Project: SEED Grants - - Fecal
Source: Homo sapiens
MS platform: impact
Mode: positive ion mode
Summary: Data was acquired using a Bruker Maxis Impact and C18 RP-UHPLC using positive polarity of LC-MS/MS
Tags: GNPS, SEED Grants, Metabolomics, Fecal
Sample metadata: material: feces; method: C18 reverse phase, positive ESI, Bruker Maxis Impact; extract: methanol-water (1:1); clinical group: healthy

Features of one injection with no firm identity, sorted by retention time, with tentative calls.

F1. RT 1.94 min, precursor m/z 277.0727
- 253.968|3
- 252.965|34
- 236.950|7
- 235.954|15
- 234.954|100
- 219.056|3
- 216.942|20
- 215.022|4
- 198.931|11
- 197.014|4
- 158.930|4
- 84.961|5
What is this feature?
Reads as inorganic or metal-containing ion. (p = 0.80)

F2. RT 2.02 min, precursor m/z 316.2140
- 316.210|4 [precursor]
- 235.051|4
- 217.040|3
- 150.065|16
- 149.061|100 [C9H9O2+]
- 123.118|6 [C9H15+]
- 106.038|3
- 105.034|40 [C7H5O+]
- 102.092|9 [C5H12NO+]
Best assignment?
Ion formula probably C16H30NO5+. This scan alone may not settle the call. (p = 0.71)

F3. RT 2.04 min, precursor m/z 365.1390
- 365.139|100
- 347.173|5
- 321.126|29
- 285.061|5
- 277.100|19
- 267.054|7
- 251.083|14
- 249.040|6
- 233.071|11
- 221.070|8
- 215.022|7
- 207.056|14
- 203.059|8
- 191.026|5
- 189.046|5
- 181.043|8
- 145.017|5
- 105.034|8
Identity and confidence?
Ion formula C20H22NaO5+; adduct and structure open. This ion alone may not settle the call.

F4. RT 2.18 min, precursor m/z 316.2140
- 316.214|4 [precursor]
- 150.065|12
- 149.061|100 [C9H9O2+]
- 123.118|4 [C9H15+]
- 105.034|48 [C7H5O+]
- 102.092|15 [C5H12NO+]
What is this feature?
Likely formula C16H29NO5 ([M+H]+, ion C16H30NO5+). This scan alone may not settle the call. (p = 0.80).
Possible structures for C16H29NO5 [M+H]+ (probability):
- COC(=O)CCC(=O)OCCN1C(C)(C)CC(O)CC1(C)C: 9%
- CC1(C)CC(OC(=O)CCCC(=O)O)CC(C)(C)N1CCO (in silico): 3%
- none of these: 88%

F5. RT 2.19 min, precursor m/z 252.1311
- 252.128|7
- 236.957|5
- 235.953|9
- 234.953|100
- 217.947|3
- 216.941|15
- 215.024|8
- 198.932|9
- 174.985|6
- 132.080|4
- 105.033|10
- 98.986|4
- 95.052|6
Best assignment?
Reads as inorganic or metal-containing ion. (p = 0.80)

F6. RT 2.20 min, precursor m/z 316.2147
- 316.214|4 [precursor]
- 150.064|13
- 149.061|100 [C9H9O2+]
- 123.117|4
- 106.037|5
- 105.034|39 [C7H5O+]
- 102.093|21 [C5H12NO+]
What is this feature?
Likely formula C16H29NO5 ([M+H]+, ion C16H30NO5+). This scan alone may not settle the call. (p = 0.81).
Possible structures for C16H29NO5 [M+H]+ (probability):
- COC(=O)CCC(=O)OCCN1C(C)(C)CC(O)CC1(C)C: 9%
- CC1(C)CC(OC(=O)CCCC(=O)O)CC(C)(C)N1CCO (in silico): 3%
- none of these: 88%

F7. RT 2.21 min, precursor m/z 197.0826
- 194.994|7
- 179.003|4
- 176.979|8
- 174.985|44
- 158.971|4
- 156.976|10
- 152.049|5
- 151.041|100 [C8H7O3+]
- 149.060|6 [C9H9O2+]
- 138.961|11
- 135.081|4
- 134.944|5
- 125.002|4
- 116.999|4
- 106.991|5
- 105.043|13
- 95.084|4 [C7H11+]
- 91.058|4
What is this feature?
Ion formula probably C10H13O4+. (p = 0.64).
Possible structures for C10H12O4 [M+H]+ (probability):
- Ethyl vanillate, CCOC(=O)c1ccc(O)c(OC)c1: 29%
- none of these: 71%

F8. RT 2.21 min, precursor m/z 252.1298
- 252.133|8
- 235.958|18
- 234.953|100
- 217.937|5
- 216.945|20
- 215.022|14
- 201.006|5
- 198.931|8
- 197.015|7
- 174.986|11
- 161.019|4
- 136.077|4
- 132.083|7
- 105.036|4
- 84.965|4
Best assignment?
Reads as inorganic or metal-containing ion. (p = 0.80)

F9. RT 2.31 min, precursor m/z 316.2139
- 316.214|10 [precursor]
- 150.063|11
- 149.061|100 [C9H9O2+]
- 128.109|5
- 123.118|14 [C9H15+]
- 115.040|7 [C5H7O3+]
- 106.036|4
- 105.034|46 [C7H5O+]
- 102.092|35 [C5H12NO+]
- 81.071|5 [C6H9+]
Identity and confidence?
Likely formula C16H29NO5 ([M+H]+, ion C16H30NO5+). This scan alone may not settle the call. (p = 0.83).
Possible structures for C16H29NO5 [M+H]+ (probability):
- COC(=O)CCC(=O)OCCN1C(C)(C)CC(O)CC1(C)C: 9%
- CC1(C)CC(OC(=O)CCCC(=O)O)CC(C)(C)N1CCO (in silico): 3%
- none of these: 88%

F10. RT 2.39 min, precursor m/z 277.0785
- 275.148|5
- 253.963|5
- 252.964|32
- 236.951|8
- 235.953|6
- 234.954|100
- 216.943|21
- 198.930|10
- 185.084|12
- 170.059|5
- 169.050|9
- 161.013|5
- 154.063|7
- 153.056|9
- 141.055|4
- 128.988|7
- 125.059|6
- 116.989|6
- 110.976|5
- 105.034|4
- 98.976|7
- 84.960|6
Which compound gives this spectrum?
Ion formula probably C12H13N4O2S+. This scan alone may not settle the call. Much of the strong signal is not assigned to this ion.

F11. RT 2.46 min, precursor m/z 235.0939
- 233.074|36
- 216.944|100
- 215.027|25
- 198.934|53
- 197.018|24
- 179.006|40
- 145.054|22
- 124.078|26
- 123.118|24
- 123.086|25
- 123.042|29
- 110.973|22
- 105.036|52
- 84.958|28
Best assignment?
Small ions: 124.078 C7H10NO+, 123.118 C9H15+.

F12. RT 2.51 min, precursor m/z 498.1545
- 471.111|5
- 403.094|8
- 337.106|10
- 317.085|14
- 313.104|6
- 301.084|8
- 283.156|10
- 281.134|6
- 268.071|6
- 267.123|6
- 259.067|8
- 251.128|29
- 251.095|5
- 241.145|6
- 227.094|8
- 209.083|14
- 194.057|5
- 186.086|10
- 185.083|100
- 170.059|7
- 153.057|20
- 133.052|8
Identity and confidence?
Formula candidates: C29H24NO7+, score 0.18.

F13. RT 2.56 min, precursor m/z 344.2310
- 327.205|10 [C14H31O8+]
- 283.180|8
- 283.096|8
- 261.068|48
- 257.076|11
- 243.056|35
- 235.087|7
- 231.054|12
- 229.069|7
- 225.044|9
- 217.077|18
- 215.058|9
- 197.013|11
- 183.085|7 [C6H15O6+]
- 181.053|9
- 177.113|16 [C8H17O4+ (*CCOCCOCCOCCO)]
- 164.077|12
- 163.077|100 [C10H11O2+]
- 133.087|70 [C6H13O3+ (*CCOCCOCCO)]
- 110.977|9
- 105.034|92 [C7H5O+]
- 89.060|93 [C4H9O2+ (*CCOCCO)]
What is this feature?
Likely heptaethylene glycol, OCCOCCOCCOCCOCCOCCOCCO (C14H30O8, [M+NH4]+). (p = 0.73).
Possible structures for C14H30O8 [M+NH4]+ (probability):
- heptaethylene glycol, OCCOCCOCCOCCOCCOCCOCCO: 73%
- none of these: 27%

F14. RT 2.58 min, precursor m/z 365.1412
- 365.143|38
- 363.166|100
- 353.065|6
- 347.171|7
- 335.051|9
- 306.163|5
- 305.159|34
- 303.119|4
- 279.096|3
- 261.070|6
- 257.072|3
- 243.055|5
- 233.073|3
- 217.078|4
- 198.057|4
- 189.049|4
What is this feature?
Ion formula probably C20H22NaO5+. This ion alone may not settle the call. Much of the strong signal is not assigned to this ion.

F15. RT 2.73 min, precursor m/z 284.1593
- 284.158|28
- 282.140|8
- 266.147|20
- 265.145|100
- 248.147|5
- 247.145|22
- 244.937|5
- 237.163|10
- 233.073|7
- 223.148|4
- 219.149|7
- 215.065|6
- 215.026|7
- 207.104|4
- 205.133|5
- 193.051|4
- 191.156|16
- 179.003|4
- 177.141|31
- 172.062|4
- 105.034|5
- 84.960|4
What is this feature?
Formula candidates: C11H27NO5P+, score 0.48; C13H22N3O4+, score 0.17.

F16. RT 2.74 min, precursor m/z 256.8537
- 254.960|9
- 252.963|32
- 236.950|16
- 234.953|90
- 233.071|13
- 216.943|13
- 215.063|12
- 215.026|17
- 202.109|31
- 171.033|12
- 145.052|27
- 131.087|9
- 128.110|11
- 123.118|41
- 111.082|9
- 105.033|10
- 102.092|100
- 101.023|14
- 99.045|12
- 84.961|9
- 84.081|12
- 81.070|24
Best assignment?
Unassigned.

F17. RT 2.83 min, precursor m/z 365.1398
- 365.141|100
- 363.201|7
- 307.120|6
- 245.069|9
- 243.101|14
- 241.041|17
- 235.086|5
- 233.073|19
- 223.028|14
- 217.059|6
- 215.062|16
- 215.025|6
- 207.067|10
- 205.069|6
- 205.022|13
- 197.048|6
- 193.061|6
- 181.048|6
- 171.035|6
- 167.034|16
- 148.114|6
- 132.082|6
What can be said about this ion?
Ion formula probably C20H22NaO5+. This ion alone may not settle the call.

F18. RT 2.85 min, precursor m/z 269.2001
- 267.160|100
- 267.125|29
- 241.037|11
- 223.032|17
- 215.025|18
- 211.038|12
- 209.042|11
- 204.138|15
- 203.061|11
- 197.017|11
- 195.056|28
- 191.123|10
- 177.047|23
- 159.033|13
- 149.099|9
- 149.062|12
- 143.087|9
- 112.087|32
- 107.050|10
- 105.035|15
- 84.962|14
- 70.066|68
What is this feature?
Small ions: 70.066 C4H8N+.

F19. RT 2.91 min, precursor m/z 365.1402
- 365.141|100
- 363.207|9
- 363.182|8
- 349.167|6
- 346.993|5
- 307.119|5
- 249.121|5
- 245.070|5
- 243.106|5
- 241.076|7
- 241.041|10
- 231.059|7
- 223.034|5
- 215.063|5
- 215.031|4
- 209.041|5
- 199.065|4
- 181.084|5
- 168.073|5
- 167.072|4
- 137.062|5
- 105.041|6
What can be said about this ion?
Ion formula probably C20H22NaO5+. This ion alone may not settle the call.

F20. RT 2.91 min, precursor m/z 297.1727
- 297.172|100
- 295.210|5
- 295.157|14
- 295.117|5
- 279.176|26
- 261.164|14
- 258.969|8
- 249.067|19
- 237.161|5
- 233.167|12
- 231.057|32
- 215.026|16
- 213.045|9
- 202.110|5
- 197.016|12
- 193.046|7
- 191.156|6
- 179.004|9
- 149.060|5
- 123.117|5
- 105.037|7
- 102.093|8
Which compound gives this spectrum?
Small ions: 102.093 C5H12NO+.

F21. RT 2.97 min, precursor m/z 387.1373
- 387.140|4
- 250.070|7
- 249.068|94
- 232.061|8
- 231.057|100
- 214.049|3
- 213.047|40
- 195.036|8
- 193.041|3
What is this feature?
Reads as metal adduct ion. (p = 0.60)

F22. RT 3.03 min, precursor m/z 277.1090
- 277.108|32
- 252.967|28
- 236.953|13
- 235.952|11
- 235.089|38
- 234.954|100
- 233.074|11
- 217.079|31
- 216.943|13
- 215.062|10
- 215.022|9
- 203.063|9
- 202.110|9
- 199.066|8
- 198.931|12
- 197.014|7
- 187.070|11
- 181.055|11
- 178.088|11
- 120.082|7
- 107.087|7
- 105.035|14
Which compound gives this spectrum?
Small ions: 107.087 C8H11+.
